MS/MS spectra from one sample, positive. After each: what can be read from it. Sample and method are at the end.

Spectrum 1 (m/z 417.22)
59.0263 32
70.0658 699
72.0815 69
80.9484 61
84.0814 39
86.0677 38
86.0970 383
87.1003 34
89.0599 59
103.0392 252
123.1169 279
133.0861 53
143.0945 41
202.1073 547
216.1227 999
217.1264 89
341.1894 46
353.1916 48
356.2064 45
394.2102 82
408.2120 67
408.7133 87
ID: Low-mass fragments fit 133.0861 C6H13O3+, 123.1169 C9H15+, 103.0392 C4H7O3+, 89.0599 C4H9O2+, 86.0970 C5H12N+, 72.0815 C4H10N+, 70.0658 C4H8N+. Often a marker: 86.0970 (leucine or isoleucine immonium), 70.0658 (proline immonium); isomers are possible. No formula scored well. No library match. Elutes at 7.4 min.

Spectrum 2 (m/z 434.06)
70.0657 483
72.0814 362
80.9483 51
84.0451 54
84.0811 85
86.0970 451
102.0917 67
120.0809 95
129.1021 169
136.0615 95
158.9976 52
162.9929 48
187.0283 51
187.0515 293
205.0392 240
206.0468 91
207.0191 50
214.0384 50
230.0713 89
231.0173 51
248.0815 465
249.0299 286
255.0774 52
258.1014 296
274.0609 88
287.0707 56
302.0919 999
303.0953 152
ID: Low-mass fragments fit 120.0809 C8H10N+, 102.0917 C5H12NO+, 86.0970 C5H12N+, 84.0811 C5H10N+, 84.0451 C4H6NO+, 72.0814 C4H10N+, 70.0657 C4H8N+. Often a marker: 86.0970 (leucine or isoleucine immonium), 70.0657 (proline immonium); isomers are possible. No formula scored well. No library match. Elutes at 6.9 min.

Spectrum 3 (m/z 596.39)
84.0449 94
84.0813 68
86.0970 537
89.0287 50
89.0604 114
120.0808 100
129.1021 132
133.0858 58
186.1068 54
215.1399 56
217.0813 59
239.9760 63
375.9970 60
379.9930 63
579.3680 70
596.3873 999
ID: Low-mass fragments fit 120.0808 C8H10N+, 89.0604 C4H9O2+, 86.0970 C5H12N+, 84.0813 C5H10N+, 84.0449 C4H6NO+. Often a marker: 120.0808 (phenylalanine immonium), 89.0604 (polyethylene glycol unit), 86.0970 (leucine or isoleucine immonium); isomers are possible. No formula scored well. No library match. Elutes at 7.5 min.

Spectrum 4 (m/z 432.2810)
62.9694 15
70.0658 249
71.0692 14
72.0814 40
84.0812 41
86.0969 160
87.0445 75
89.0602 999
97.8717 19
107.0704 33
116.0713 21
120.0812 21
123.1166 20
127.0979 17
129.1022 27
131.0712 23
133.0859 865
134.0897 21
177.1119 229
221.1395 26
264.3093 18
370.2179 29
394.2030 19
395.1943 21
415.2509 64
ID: Low-mass fragments fit 89.0602 C4H9O2+, 87.0445 C4H7O2+, 86.0969 C5H12N+, 70.0658 C4H8N+. Often a marker: 89.0602 (polyethylene glycol unit), 86.0969 (leucine or isoleucine immonium), 70.0658 (proline immonium); isomers are possible. No formula scored well. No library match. Elutes at 7.3 min.

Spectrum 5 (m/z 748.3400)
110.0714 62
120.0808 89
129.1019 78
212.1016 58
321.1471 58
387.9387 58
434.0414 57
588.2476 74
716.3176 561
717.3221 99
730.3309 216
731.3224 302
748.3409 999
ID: Low-mass fragments fit 120.0808 C8H10N+, 110.0714 C5H8N3+. Often a marker: 120.0808 (phenylalanine immonium); isomers are possible. No formula scored well. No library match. Elutes at 7.4 min.

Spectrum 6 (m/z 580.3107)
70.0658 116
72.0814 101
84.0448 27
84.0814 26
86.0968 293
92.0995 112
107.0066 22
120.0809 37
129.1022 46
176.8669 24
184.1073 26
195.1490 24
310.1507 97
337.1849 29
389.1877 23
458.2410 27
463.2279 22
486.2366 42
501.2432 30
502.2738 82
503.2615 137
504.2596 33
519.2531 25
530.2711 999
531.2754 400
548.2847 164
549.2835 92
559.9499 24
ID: Low-mass fragments fit 86.0968 C5H12N+, 72.0814 C4H10N+, 70.0658 C4H8N+. Often a marker: 86.0968 (leucine or isoleucine immonium); isomers are possible. No formula scored well. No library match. Elutes at 7.2 min.

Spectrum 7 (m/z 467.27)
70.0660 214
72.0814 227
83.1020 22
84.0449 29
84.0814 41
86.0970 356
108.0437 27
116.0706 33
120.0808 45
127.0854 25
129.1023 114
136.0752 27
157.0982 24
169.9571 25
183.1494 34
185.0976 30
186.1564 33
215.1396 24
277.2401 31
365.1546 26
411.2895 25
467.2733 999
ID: Low-mass fragments fit 157.0982 C7H13N2O2+, 129.1023 C6H13N2O+, 120.0808 C8H10N+, 116.0706 C5H10NO2+, 86.0970 C5H12N+, 84.0814 C5H10N+, 84.0449 C4H6NO+, 72.0814 C4H10N+, 70.0660 C4H8N+. Often a marker: 86.0970 (leucine or isoleucine immonium), 70.0660 (proline immonium); isomers are possible. No formula scored well. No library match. Elutes at 7.0 min.

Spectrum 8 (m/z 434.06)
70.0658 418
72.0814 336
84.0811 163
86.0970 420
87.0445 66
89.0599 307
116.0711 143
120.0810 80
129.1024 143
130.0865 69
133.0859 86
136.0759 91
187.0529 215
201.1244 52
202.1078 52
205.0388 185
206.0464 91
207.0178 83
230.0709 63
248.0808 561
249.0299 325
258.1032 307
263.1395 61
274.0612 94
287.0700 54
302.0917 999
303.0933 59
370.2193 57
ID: Low-mass fragments fit 136.0759 C8H10NO+, 130.0865 C6H12NO2+, 129.1024 C6H13N2O+, 120.0810 C8H10N+, 116.0711 C5H10NO2+, 89.0599 C4H9O2+, 87.0445 C4H7O2+, 86.0970 C5H12N+, 84.0811 C5H10N+, 72.0814 C4H10N+, 70.0658 C4H8N+. Often a marker: 89.0599 (polyethylene glycol unit), 86.0970 (leucine or isoleucine immonium), 84.0811 (lysine or pipecolate immonium); isomers are possible. No formula scored well. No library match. Elutes at 7.1 min.

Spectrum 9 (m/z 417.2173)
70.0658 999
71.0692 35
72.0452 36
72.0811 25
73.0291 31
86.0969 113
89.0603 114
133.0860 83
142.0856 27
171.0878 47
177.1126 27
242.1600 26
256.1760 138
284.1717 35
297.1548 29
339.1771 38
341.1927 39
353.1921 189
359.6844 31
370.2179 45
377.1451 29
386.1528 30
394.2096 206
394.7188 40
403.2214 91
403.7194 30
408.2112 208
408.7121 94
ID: Low-mass fragments fit 133.0860 C6H13O3+, 89.0603 C4H9O2+, 86.0969 C5H12N+, 70.0658 C4H8N+. Often a marker: 70.0658 (proline immonium); isomers are possible. No formula scored well. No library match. Elutes at 7.7 min.

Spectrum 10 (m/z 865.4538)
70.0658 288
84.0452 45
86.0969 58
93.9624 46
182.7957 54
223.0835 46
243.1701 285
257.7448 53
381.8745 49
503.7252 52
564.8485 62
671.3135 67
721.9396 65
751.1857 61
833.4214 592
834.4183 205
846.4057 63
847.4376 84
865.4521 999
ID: Low-mass fragments fit 86.0969 C5H12N+, 84.0452 C4H6NO+, 70.0658 C4H8N+. Often a marker: 70.0658 (proline immonium); isomers are possible. No formula scored well. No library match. Elutes at 7.7 min.

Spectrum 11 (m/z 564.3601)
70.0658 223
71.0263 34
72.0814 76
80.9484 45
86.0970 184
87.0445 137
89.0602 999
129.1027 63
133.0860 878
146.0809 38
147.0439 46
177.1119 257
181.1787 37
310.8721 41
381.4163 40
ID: Low-mass fragments fit 133.0860 C6H13O3+, 129.1027 C6H13N2O+, 89.0602 C4H9O2+, 87.0445 C4H7O2+, 86.0970 C5H12N+, 72.0814 C4H10N+, 70.0658 C4H8N+. Often a marker: 133.0860 (polyethylene glycol unit), 89.0602 (polyethylene glycol unit), 86.0970 (leucine or isoleucine immonium); isomers are possible. No formula scored well. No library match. Elutes at 7.7 min.

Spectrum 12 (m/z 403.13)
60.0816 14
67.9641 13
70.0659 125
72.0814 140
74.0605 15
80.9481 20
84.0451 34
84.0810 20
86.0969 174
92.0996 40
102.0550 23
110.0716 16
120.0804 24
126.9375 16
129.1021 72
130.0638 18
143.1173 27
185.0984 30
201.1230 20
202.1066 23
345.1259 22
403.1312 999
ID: Low-mass fragments fit 110.0716 C5H8N3+, 102.0550 C4H8NO2+, 86.0969 C5H12N+, 84.0810 C5H10N+, 84.0451 C4H6NO+, 74.0605 C3H8NO+, 72.0814 C4H10N+, 70.0659 C4H8N+. Often a marker: 86.0969 (leucine or isoleucine immonium), 84.0451 (glutamate or glutamine fragment), 70.0659 (proline immonium); isomers are possible. No formula scored well. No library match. Elutes at 6.4 min.

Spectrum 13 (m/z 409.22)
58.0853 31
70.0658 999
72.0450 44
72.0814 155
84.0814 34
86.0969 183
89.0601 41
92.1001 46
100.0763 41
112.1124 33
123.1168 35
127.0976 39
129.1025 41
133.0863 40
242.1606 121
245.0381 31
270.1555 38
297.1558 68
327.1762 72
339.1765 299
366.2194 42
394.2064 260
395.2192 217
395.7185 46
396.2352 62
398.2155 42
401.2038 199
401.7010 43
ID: Low-mass fragments fit 86.0969 C5H12N+, 72.0814 C4H10N+, 70.0658 C4H8N+. Often a marker: 86.0969 (leucine or isoleucine immonium), 70.0658 (proline immonium); isomers are possible. No formula scored well. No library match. Elutes at 7.5 min.

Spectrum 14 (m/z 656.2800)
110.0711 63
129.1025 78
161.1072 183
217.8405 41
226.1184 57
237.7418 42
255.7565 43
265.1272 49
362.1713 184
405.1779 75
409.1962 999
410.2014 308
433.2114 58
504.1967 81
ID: Low-mass fragments fit 161.1072 C10H13N2+, 129.1025 C6H13N2O+, 110.0711 C5H8N3+. No formula scored well. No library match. Elutes at 6.8 min.

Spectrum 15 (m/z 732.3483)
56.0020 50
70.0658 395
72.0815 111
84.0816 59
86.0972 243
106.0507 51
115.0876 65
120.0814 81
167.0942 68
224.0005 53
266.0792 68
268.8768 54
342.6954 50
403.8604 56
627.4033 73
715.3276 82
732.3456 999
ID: Low-mass fragments fit 120.0814 C8H10N+, 106.0507 C3H8NO3+, 86.0972 C5H12N+, 84.0816 C5H10N+, 72.0815 C4H10N+, 70.0658 C4H8N+. Often a marker: 120.0814 (phenylalanine immonium), 86.0972 (leucine or isoleucine immonium), 70.0658 (proline immonium); isomers are possible. No formula scored well. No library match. Elutes at 7.6 min.

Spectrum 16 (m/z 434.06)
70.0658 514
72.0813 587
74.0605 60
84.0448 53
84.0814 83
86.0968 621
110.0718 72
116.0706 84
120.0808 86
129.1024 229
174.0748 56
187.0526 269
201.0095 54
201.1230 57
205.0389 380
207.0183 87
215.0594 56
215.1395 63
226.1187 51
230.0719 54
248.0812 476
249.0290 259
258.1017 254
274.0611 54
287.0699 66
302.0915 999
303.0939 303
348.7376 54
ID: Low-mass fragments fit 129.1024 C6H13N2O+, 120.0808 C8H10N+, 116.0706 C5H10NO2+, 110.0718 C5H8N3+, 86.0968 C5H12N+, 84.0814 C5H10N+, 84.0448 C4H6NO+, 74.0605 C3H8NO+, 72.0813 C4H10N+, 70.0658 C4H8N+. Often a marker: 86.0968 (leucine or isoleucine immonium), 70.0658 (proline immonium); isomers are possible. No formula scored well. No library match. Elutes at 6.7 min.

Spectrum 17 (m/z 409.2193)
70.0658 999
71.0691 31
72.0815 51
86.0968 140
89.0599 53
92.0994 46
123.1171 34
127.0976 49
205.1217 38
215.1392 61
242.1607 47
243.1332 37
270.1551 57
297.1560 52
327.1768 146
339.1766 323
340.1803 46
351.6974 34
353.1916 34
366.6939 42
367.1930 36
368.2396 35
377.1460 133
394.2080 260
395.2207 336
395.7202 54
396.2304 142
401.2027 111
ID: Low-mass fragments fit 89.0599 C4H9O2+, 86.0968 C5H12N+, 72.0815 C4H10N+, 70.0658 C4H8N+. Often a marker: 70.0658 (proline immonium); isomers are possible. No formula scored well. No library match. Elutes at 7.7 min.

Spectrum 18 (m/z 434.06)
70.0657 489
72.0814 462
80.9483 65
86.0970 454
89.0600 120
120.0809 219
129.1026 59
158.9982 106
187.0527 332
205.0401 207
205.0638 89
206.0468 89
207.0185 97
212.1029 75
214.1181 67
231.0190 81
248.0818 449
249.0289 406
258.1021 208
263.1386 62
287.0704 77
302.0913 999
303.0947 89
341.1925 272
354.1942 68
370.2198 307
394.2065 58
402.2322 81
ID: Low-mass fragments fit 129.1026 C6H13N2O+, 120.0809 C8H10N+, 89.0600 C4H9O2+, 86.0970 C5H12N+, 72.0814 C4H10N+, 70.0657 C4H8N+. Often a marker: 120.0809 (phenylalanine immonium), 86.0970 (leucine or isoleucine immonium), 70.0657 (proline immonium); isomers are possible. No formula scored well. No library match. Elutes at 7.6 min.

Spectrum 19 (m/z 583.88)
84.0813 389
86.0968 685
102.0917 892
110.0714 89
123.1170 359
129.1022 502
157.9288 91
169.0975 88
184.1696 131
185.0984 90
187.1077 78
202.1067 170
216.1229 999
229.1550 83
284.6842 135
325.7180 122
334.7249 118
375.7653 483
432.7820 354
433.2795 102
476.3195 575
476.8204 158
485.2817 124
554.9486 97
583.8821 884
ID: Low-mass fragments fit 169.0975 C8H13N2O2+, 123.1170 C9H15+, 110.0714 C5H8N3+, 102.0917 C5H12NO+, 86.0968 C5H12N+, 84.0813 C5H10N+. Often a marker: 86.0968 (leucine or isoleucine immonium), 84.0813 (lysine or pipecolate immonium); isomers are possible. No formula scored well. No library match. Elutes at 6.8 min.

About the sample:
Sample origin: Theonella swinhoei
Instrument: Q Exactive
Preparation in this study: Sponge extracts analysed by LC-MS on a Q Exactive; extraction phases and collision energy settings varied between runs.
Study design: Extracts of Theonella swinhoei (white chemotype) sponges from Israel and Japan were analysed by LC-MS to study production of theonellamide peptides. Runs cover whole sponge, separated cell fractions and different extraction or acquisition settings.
Project: Theonella swinhoei (white chemotype)
